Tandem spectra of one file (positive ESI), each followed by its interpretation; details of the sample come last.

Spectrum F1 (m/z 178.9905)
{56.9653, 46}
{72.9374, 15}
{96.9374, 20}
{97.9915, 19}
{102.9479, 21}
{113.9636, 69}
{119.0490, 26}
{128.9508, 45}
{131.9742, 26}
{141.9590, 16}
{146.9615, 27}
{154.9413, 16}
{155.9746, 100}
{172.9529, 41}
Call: Reads as inorganic or metal-containing ion. (p = 0.80). Observed at 724 s.

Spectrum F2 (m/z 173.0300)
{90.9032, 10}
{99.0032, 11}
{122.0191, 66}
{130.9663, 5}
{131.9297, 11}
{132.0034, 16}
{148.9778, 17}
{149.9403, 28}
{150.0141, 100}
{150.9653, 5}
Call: Reads as inorganic or metal-containing ion. This scan alone may not settle the call. (p = 0.78). Observed at 726 s.

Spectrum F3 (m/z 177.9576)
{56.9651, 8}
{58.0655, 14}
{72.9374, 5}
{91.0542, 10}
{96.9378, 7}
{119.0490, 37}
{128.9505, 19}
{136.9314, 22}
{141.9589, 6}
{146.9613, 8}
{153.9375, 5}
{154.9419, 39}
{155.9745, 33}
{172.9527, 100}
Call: Reads as inorganic or metal-containing ion. (p = 0.80). Observed at 728 s.

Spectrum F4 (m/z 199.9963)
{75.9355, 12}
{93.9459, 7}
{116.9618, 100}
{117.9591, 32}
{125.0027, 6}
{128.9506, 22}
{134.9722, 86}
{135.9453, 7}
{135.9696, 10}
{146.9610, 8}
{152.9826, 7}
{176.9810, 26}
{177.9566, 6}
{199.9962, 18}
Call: Reads as inorganic or metal-containing ion. (p = 0.80). Observed at 729 s.

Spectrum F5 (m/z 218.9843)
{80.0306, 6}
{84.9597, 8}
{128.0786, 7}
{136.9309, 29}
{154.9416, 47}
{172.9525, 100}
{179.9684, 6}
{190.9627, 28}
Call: Reads as inorganic or metal-containing ion. (p = 0.80). Observed at 730 s.

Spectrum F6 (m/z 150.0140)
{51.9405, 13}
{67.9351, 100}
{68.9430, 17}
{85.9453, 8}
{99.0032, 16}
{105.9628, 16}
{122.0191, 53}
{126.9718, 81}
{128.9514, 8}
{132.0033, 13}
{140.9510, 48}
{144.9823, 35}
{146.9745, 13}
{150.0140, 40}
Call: Reads as inorganic or metal-containing ion. (p = 0.80). Observed at 730 s.

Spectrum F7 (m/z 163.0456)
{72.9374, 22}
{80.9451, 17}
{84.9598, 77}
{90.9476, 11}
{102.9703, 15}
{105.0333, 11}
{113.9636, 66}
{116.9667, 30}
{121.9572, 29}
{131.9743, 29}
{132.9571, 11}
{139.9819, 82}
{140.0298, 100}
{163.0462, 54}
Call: Reads as inorganic or metal-containing ion. This scan alone may not settle the call. (p = 0.78). Observed at 736 s.

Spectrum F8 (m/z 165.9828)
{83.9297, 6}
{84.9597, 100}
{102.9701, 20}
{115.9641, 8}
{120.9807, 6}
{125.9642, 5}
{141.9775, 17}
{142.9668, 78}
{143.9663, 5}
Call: Reads as inorganic or metal-containing ion. (p = 0.80). Observed at 740 s.

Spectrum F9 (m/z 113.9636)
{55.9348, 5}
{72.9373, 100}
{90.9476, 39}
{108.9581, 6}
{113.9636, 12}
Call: Probably not a sample metabolite as such: iron adduct ion, FeC2H4NO+. (p = 0.97). Observed at 743 s.

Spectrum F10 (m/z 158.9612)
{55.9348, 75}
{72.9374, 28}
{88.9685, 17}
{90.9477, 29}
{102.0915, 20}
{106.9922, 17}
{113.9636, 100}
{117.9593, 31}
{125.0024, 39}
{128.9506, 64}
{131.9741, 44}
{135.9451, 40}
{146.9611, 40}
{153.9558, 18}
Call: Reads as inorganic or metal-containing ion. (p = 0.80). Observed at 748 s.

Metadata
Instrument: Q Exactive
Study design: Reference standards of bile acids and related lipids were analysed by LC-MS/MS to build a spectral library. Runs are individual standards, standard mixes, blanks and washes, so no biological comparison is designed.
Run type: standard
Method: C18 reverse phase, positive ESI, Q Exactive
Dataset: ONR Primary Bile acids
Keywords: GNPS, Metabolomics, Bile acids
